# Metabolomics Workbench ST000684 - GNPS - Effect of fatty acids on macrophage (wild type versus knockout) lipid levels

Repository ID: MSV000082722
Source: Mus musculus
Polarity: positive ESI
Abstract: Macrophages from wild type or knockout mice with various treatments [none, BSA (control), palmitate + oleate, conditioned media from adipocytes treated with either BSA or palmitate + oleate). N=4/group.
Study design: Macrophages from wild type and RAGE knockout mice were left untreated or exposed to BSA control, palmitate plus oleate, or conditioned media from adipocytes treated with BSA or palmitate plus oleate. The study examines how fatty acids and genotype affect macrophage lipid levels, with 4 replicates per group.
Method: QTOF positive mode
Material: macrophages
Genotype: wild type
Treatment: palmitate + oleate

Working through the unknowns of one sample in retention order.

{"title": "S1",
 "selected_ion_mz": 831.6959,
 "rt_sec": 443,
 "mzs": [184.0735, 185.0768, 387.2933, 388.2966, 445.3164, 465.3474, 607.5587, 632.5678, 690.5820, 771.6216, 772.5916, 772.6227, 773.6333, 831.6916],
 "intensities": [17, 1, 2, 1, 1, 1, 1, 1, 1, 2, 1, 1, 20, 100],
 "assignment": ["C5H15NO4P+", "", "", "", "", "C23H50N2O5P+", "", "", "", "", "", "", "", "precursor"]}
Call: Tentative composition C47H96N2O7P+.

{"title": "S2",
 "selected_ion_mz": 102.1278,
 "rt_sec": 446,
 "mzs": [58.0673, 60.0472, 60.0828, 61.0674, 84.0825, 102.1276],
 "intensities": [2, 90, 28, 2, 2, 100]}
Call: Tentative composition C6H16N+.

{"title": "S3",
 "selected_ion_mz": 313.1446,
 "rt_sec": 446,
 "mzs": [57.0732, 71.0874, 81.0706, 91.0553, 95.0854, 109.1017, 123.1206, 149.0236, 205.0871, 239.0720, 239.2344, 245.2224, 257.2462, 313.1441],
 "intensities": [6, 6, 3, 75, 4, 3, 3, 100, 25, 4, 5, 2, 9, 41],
 "assignment": ["", "", "", "C7H7+", "", "", "", "C8H5O3+", "C12H13O3+", "", "", "", "", "precursor"]}
Call: [M+H]+ of C19H20O4; probably Benzyl butyl phthalate, CCCCOC(=O)c1ccccc1C(=O)OCc1ccccc1 or a near isomer. A better scan would help confirm this.
Chance of each structure for C19H20O4 [M+H]+: Benzyl butyl phthalate, CCCCOC(=O)c1ccccc1C(=O)OCc1ccccc1, p=0.85 | other, p=0.15

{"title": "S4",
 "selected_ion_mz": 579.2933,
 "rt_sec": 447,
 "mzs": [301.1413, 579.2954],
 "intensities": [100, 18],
 "assignment": ["C16H22NaO4+", "precursor"]}
Call: Ion formula C32H44NaO8+; adduct and structure open. A better scan would help confirm this.

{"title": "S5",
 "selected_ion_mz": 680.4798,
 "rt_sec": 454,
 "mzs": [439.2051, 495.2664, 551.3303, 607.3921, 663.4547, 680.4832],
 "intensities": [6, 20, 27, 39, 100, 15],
 "assignment": ["C26H32O4P+", "C30H40O4P+", "C34H48O4P+", "C38H56O4P+ (loss of C4H11N)", "C42H64O4P+ (loss of NH3)", "precursor"]}
Call: [M+NH4]+ of C42H63O4P; best candidate, uncertain: Tris(2,4-di-tert-butylphenyl)phosphate, CC(C)(C)c1ccc(OP(=O)(Oc2ccc(C(C)(C)C)cc2C(C)(C)C)Oc2ccc(C(C)(C)C)cc2C(C)(C)C)c(C(C)(C)C)c1.
Chance of each structure for C42H63O4P [M+NH4]+: Tris(2,4-di-tert-butylphenyl)phosphate, CC(C)(C)c1ccc(OP(=O)(Oc2ccc(C(C)(C)C)cc2C(C)(C)C)Oc2ccc(C(C)(C)C)cc2C(C)(C)C)c(C(C)(C)C)c1, p=0.50 | tris(3,5-ditert-butylphenyl) phosphate, CC(C)(C)c1cc(OP(=O)(Oc2cc(C(C)(C)C)cc(C(C)(C)C)c2)Oc2cc(C(C)(C)C)cc(C(C)(C)C)c2)cc(C(C)(C)C)c1, p=0.04 | other, p=0.46

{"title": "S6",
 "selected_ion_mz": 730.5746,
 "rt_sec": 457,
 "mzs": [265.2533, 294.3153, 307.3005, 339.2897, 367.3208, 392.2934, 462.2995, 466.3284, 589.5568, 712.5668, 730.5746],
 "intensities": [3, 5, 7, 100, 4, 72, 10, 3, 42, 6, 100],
 "assignment": ["", "C20H40N+", "C21H39O+", "C21H39O3+", "C23H43O3+", "", "C23H45NO6P+", "", "C39H73O3+", "C41H79NO6P+ (loss of H2O)", "precursor"]}
Call: Tentatively the lipid PE O-36:2 (C41H80NO7P, [M+H]+).

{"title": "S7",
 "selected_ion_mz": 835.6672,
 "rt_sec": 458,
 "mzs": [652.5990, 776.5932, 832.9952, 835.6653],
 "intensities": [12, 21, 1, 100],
 "assignment": ["C42H79NNaO2+", "C44H84NNaO6P+ (loss of C3H9N)", "", "precursor"]}
Call: Probably SM 42:2;O2, C47H93N2O6P, as [M+Na]+.

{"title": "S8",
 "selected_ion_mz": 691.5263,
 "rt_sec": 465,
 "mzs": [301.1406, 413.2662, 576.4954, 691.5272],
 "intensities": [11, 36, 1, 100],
 "assignment": ["C16H22NaO4+", "C24H38NaO4+", "", "precursor"]}
Call: Tentative composition C43H72NaO5+.

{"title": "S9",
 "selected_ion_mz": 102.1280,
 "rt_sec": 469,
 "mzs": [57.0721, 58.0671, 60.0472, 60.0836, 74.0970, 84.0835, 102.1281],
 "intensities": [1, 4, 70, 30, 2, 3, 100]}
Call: Tentative composition C6H16N+.

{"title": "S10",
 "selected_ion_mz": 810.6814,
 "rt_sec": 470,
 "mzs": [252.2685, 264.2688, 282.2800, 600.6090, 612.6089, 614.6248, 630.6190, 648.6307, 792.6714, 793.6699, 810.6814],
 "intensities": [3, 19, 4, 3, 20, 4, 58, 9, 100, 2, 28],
 "assignment": ["", "C18H34N+", "", "", "C42H78NO+", "C42H80NO+", "C42H80NO2+", "C42H82NO3+", "C48H90NO7+ (loss of H2O)", "", "precursor"]}
Call: Tentatively the lipid HexCer 42:2;O2 (C48H91NO8, [M+H]+).

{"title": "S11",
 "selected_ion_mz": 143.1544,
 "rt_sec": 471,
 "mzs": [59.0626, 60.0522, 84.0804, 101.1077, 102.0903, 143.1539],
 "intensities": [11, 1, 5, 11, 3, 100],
 "assignment": ["", "", "C5H10N+ (loss of C3H9N)", "C5H13N2+ (loss of C3H6)", "", "precursor"]}
Call: Ion C8H19N2+, likely [M+H]+ of C8H18N2; structure open.
Chance of each structure for C8H18N2 [M+H]+: N,N'-di(propan-2-yl)ethene-1,2-diamine, CC(C)NC=CNC(C)C, p=0.06 | N,N'-di(propan-2-yl)ethanimidamide, CC(=NC(C)C)NC(C)C, p=0.06 | other, p=0.88

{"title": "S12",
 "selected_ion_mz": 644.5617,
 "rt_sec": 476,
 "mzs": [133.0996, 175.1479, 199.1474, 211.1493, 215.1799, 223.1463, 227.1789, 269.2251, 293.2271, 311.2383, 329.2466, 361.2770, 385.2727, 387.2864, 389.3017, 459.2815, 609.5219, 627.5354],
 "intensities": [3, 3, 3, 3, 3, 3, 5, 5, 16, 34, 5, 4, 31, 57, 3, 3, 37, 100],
 "assignment": ["", "", "", "", "", "", "C17H23+", "C20H29+", "C22H29+", "C22H31O+", "C22H33O2+", "", "", "", "", "", "C41H69O3+ (loss of H2O + NH3)", "C41H71O4+ (loss of NH3)"]}
Call: Tentative composition C41H74NO4+.

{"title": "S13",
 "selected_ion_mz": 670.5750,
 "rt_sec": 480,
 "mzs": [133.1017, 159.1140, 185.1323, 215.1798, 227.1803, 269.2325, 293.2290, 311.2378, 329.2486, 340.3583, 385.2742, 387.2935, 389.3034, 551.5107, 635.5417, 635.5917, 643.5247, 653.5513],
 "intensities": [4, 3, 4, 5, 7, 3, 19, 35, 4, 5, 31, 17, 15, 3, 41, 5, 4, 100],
 "assignment": ["", "", "", "C16H23+", "C17H23+", "", "", "C22H31O+", "C22H33O2+", "C22H46NO+", "C25H37O3+", "", "C25H41O3+", "", "C43H71O3+ (loss of H2O + NH3)", "", "", "C43H73O4+ (loss of NH3)"]}
Call: Ion C43H76NO4+, likely [M+NH4]+ of C43H72O4; structure open.

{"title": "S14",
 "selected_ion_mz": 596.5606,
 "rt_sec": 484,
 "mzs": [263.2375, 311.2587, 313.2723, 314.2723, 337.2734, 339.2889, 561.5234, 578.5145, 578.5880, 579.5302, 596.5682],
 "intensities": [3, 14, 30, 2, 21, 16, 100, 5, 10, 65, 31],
 "assignment": ["", "C19H35O3+", "C19H37O3+", "", "", "C21H39O3+", "C37H69O3+ (loss of H2O + NH3)", "", "", "", "precursor"]}
Call: Tentative composition C37H74NO4+.

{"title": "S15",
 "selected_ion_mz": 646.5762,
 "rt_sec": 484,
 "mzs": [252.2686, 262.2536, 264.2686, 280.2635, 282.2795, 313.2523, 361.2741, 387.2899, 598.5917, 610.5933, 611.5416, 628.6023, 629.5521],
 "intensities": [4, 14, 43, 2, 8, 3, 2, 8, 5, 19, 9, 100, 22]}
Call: Ion formula C41H76NO4+; adduct and structure open. Much of the strong signal is not assigned to this ion.

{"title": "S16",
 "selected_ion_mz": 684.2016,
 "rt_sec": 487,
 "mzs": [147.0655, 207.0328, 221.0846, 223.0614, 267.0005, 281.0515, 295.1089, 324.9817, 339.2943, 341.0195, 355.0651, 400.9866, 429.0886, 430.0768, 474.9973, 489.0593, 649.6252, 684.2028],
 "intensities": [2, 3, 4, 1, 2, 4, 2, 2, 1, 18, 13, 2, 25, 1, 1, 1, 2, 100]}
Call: Likely siloxane background ion.

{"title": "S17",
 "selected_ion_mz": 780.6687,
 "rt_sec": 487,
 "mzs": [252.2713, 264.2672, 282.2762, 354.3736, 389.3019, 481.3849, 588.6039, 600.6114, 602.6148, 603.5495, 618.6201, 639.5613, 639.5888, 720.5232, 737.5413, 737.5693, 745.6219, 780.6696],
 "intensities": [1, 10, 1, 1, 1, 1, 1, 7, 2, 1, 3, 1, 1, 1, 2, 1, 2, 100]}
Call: Ion formula C47H90NO7+; adduct and structure open. A better scan would help confirm this.

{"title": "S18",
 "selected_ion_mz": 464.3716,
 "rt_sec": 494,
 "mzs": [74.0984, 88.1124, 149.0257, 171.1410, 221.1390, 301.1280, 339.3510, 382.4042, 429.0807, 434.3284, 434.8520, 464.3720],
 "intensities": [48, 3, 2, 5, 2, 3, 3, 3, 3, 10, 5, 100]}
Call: Tentative composition C28H50NO4+. A better scan would help confirm this.

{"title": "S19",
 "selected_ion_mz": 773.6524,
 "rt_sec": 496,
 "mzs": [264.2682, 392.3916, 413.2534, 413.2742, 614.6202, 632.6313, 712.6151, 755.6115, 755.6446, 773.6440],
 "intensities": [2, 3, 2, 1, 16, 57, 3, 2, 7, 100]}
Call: Precursor loses H2O to 755.6446, C2H8NO4P to 632.6313. Formula: undetermined. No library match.

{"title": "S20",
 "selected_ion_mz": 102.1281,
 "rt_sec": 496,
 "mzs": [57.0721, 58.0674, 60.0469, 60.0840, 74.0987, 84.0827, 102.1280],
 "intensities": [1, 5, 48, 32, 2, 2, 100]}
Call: Tentative composition C6H16N+.

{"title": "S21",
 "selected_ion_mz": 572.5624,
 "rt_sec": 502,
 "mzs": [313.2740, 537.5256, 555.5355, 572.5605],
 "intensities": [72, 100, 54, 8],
 "assignment": ["C19H37O3+", "C35H69O3+ (loss of H2O + NH3)", "C35H71O4+ (loss of NH3)", "precursor"]}
Call: Tentative composition C35H74NO4+.

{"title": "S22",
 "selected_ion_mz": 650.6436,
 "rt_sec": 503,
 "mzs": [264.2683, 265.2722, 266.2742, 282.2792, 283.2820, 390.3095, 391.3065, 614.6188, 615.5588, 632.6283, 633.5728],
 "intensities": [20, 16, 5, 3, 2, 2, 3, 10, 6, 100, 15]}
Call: Ion formula C42H84NO3+; adduct and structure open. A better scan would help confirm this.

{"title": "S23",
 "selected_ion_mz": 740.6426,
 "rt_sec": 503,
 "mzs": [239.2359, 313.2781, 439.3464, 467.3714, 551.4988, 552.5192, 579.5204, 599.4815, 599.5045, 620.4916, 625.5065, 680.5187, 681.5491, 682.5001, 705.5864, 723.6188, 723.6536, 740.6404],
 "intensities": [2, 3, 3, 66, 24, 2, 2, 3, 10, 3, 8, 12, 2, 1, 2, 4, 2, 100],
 "assignment": ["", "", "", "C28H51O5+", "", "", "", "", "", "", "C37H69O7+", "", "", "", "", "", "", "precursor"]}
Call: Tentative composition C44H86NO7+.

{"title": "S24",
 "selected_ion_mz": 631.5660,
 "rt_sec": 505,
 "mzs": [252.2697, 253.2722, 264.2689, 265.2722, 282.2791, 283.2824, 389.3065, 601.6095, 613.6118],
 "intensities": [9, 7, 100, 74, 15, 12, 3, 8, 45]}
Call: Tentative composition C41H75O4+. Another ion of the same compound would help confirm this.

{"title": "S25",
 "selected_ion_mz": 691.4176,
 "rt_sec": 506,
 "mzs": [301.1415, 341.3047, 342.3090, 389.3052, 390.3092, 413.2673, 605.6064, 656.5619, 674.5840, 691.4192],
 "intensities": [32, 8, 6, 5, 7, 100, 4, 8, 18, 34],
 "assignment": ["C16H22NaO4+", "C21H41O3+", "", "C25H41O3+", "", "", "", "", "", "precursor"]}
Call: Ion C40H60NaO8+, likely [M+Na]+ of C40H60O8; structure open.
